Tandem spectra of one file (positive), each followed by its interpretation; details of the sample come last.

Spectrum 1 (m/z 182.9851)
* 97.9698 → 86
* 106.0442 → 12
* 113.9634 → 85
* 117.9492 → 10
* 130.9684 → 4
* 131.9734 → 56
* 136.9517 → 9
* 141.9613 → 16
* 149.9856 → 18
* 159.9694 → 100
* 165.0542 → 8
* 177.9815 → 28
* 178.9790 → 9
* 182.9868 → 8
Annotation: Reads as inorganic or metal-containing ion. Confidence 0.80. RT = 36 s

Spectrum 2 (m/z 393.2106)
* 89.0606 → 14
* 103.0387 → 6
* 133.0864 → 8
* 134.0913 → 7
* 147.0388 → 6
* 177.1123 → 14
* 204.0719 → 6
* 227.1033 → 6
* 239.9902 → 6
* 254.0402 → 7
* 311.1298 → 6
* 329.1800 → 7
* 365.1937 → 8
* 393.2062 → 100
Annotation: Fragments with one fitting formula: 133.0864 C6H13O3+, 103.0387 C4H7O3+, 89.0606 C4H9O2+. Formula: undetermined. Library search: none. RT = 37 s

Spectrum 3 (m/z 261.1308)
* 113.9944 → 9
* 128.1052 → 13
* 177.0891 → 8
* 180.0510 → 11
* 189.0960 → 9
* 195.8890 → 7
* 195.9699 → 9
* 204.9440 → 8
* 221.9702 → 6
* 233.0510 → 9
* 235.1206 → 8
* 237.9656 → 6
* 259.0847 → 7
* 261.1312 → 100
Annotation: Composition C10H22NaO6+; not identified further. Another ion of the same compound would help confirm this. RT = 38 s

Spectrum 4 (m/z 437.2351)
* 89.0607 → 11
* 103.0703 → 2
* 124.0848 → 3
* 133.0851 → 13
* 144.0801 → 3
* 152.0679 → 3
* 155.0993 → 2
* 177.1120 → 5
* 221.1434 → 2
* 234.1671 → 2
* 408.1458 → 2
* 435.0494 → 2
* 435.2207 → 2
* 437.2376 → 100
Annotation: [M+Na]+ of C18H38O10; best candidate, uncertain: Nonaethylene glycol, OCCOCCOCCOCCOCCOCCOCCOCCOCCO. RT = 40 s

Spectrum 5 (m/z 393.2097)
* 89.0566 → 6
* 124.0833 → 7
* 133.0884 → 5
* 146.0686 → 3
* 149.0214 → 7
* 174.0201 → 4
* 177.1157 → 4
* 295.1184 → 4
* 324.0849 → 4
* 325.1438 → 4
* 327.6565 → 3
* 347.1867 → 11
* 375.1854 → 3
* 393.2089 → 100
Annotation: Ion formula probably C16H34NaO9+. Another ion of the same compound would help confirm this. RT = 40 s

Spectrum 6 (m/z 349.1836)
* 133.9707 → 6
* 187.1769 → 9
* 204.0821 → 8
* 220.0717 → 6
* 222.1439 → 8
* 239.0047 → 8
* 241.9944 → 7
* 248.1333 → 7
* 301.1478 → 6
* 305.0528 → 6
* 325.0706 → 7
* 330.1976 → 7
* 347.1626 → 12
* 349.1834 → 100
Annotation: Ion formula probably C14H30NaO8+. Another ion of the same compound would help confirm this. RT = 40 s

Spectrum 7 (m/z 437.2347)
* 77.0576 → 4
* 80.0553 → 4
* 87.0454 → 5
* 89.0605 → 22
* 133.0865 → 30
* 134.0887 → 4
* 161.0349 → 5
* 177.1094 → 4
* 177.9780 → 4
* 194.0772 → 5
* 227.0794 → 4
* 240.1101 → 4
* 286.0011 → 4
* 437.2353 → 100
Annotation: Composition C18H38NaO10+; not identified further. Another ion of the same compound would help confirm this. RT = 41 s

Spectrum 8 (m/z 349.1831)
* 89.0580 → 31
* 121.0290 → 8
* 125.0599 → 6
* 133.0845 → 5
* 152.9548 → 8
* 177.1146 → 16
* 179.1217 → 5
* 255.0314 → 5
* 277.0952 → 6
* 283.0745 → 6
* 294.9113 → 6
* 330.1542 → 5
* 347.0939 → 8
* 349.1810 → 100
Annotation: Ion formula probably C14H30NaO8+. RT = 42 s

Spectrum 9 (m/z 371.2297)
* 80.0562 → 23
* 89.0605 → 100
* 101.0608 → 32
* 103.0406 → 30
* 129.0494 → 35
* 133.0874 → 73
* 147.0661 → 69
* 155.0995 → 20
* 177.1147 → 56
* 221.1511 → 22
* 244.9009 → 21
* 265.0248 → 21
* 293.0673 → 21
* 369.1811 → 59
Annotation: Composition C16H35O9+; not identified further. A better scan would help confirm this. Much of the strong signal is not assigned to this ion. RT = 47 s

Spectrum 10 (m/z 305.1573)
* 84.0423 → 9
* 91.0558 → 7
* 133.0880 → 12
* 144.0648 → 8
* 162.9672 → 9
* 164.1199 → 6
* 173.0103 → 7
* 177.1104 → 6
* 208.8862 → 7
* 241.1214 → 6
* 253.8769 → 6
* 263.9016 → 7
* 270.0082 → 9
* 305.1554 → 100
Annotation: Composition C12H26NaO7+; not identified further. Another ion of the same compound would help confirm this. RT = 48 s

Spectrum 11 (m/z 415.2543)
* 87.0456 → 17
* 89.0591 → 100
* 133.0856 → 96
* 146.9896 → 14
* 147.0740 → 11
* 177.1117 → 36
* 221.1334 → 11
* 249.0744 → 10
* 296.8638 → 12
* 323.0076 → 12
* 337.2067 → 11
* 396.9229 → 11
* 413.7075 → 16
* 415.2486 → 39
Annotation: Likely Nonaethylene glycol, OCCOCCOCCOCCOCCOCCOCCOCCOCCO (C18H38O10, [M+H]+). Class: Organooxygen compounds. Confidence 0.82. RT = 48 s.
Chance of each structure for C18H38O10 [M+H]+: Nonaethylene glycol, OCCOCCOCCOCCOCCOCCOCCOCCOCCO: 0.82; OCCOCCOCCOCC(COCCO)COCCOCCOCCO: 0.03; other: 0.15
Peak formulas, by exact mass: 415.2486 precursor; 221.1334 C17H17+ (CH22O10 lost); 177.1117 C8H17O4+ from *CCOCCOCCOCCO; 133.0856 C6H13O3+ from *CCOCCOCCO; 89.0591 C4H9O2+ from *CCOCCO

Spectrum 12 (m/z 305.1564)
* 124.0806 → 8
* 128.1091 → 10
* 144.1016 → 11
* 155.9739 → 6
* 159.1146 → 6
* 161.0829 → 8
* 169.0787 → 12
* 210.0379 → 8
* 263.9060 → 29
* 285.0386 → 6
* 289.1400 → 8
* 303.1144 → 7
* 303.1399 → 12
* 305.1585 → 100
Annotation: Ion formula probably C12H26NaO7+. Another ion of the same compound would help confirm this. RT = 51 s

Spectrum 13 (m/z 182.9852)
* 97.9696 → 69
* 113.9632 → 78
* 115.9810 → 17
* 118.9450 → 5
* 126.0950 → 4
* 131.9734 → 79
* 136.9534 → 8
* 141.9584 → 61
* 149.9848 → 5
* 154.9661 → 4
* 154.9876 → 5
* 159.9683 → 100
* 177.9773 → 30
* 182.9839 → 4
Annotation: Reads as inorganic or metal-containing ion. Confidence 0.80. RT = 66 s

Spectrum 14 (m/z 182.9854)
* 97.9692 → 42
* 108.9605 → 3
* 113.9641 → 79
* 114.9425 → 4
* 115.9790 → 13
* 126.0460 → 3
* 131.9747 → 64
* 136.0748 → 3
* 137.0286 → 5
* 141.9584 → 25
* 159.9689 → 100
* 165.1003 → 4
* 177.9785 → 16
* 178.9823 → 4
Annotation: Reads as inorganic or metal-containing ion. Confidence 0.80. RT = 67 s

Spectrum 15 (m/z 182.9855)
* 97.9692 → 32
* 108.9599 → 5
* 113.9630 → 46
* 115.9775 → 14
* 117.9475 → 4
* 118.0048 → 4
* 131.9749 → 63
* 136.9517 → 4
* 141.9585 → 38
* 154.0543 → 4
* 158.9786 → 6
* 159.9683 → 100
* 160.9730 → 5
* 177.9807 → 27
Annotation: Reads as inorganic or metal-containing ion. Confidence 0.80. RT = 68 s

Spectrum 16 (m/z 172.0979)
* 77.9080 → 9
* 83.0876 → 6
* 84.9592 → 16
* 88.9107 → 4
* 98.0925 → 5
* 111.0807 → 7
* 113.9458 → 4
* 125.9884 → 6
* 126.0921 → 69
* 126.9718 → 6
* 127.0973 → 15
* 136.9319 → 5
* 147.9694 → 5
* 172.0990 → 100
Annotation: Losses from the precursor: CH2O2 to 126.0921. Fragments with one fitting formula: 126.0921 C7H12NO+, 111.0807 C7H11O+. Tentative formulas, best first: C8H14NO3+, score 0.38. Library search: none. RT = 74 s

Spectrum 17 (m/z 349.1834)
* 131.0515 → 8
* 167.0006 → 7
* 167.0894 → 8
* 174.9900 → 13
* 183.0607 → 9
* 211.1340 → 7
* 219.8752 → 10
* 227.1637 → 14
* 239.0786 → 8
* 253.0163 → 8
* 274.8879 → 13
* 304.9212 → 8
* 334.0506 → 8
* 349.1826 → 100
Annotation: Ion formula probably C14H30NaO8+. Another ion of the same compound would help confirm this. RT = 89 s

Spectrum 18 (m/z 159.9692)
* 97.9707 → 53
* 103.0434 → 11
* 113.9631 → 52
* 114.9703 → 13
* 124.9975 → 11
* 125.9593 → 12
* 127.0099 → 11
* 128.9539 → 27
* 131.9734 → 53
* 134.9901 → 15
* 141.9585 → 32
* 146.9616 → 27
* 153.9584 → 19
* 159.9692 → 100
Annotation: Ion formula probably C4H2NO4S+. A better scan would help confirm this. RT = 93 s

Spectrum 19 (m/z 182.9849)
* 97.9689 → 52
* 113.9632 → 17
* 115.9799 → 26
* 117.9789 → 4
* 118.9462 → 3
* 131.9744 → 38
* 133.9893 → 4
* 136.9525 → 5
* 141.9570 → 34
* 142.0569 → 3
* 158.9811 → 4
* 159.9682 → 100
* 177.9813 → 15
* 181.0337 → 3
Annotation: Reads as inorganic or metal-containing ion. Confidence 0.80. RT = 98 s

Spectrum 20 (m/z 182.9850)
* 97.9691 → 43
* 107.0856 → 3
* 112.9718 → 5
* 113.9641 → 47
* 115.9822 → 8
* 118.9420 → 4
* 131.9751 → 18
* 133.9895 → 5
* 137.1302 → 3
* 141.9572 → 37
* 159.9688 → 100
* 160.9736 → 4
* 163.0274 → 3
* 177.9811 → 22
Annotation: Reads as inorganic or metal-containing ion. Confidence 0.80. RT = 101 s

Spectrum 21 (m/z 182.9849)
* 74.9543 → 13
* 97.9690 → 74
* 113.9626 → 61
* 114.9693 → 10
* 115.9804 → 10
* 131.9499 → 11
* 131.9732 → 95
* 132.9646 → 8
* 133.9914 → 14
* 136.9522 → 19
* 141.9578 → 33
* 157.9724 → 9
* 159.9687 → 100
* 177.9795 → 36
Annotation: Reads as inorganic or metal-containing ion. Confidence 0.80. RT = 106 s

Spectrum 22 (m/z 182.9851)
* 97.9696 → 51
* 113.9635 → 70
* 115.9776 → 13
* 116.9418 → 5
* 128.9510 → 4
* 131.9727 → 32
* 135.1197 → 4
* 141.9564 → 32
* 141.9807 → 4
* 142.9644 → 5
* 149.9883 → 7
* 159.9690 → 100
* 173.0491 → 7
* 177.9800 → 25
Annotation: Reads as inorganic or metal-containing ion. Confidence 0.80. RT = 108 s

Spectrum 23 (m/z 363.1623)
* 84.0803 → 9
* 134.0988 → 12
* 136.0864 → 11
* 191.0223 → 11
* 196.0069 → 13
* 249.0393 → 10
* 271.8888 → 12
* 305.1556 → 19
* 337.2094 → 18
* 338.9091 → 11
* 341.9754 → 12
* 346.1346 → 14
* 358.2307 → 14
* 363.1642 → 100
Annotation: Losses from the precursor: NH3 to 346.1346. Fragments with one fitting formula: 136.0864 C7H10N3+, 84.0803 C5H10N+. Formula: undetermined. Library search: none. RT = 124 s

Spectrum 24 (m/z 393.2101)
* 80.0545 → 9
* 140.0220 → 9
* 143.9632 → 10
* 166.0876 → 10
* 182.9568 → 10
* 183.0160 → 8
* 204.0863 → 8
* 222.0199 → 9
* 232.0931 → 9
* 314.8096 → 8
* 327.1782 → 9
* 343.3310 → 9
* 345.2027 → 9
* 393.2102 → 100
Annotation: Ion formula probably C16H34NaO9+. Another ion of the same compound would help confirm this. RT = 126 s

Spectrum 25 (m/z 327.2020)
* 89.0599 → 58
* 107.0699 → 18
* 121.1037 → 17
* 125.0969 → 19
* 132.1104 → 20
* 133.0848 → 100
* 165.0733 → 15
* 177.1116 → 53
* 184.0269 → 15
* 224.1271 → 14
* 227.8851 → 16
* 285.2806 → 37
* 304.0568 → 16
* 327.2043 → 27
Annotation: [M+H]+ of C14H30O8; best candidate, uncertain: heptaethylene glycol, OCCOCCOCCOCCOCCOCCOCCO. RT = 127 s

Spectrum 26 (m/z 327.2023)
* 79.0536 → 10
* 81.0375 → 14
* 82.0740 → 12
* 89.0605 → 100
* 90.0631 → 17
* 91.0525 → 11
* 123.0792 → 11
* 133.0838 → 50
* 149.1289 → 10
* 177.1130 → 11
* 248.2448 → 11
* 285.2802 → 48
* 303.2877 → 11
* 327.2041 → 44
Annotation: [M+H]+ of C14H30O8; best candidate, uncertain: heptaethylene glycol, OCCOCCOCCOCCOCCOCCOCCO. Much of the strong signal is not assigned to this ion. RT = 128 s

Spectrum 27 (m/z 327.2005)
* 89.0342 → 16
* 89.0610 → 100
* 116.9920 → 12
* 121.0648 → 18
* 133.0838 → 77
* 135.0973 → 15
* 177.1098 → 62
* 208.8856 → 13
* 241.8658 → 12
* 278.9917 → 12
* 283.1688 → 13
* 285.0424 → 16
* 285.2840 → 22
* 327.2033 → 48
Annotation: Ion formula probably C14H31O8+. Much of the strong signal is not assigned to this ion. RT = 129 s

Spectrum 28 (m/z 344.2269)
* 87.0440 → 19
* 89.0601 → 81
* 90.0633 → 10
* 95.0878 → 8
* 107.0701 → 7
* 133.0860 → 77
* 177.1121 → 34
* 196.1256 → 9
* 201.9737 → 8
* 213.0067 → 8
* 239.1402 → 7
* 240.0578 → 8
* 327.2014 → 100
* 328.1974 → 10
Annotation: [M+NH4]+ of C14H30O8; best candidate, uncertain: heptaethylene glycol, OCCOCCOCCOCCOCCOCCOCCO. Class: Organooxygen compounds. Confidence 0.51. RT = 129 s.
Chance of each structure for C14H30O8 [M+NH4]+: heptaethylene glycol, OCCOCCOCCOCCOCCOCCOCCO: 0.51; other: 0.49
Peak formulas, by exact mass: 328.1974 C13H30NO8+ (CH4 lost); 327.2014 C14H31O8+ (NH3 lost); 177.1121 C8H17O4+ (C6H17NO4 lost); 133.0860 C6H13O3+; 107.0701 C4H11O3+; 89.0601 C4H9O2+; 87.0440 C4H7O2+

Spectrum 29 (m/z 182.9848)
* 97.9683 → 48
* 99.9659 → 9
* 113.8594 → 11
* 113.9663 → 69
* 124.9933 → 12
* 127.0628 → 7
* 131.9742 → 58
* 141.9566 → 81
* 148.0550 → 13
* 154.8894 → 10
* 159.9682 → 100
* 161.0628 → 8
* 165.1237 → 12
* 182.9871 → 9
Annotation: Reads as inorganic or metal-containing ion. Confidence 0.80. RT = 132 s

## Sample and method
Organism or sample type: Homo sapiens
Mass spectrometer: maXis
Extract: 90% ethanol
Material: feces (swab extract)
Method: RP C18 LC-MS/MS positive, maXis qTOF
Study: AMG 500 antibiotics 09222016
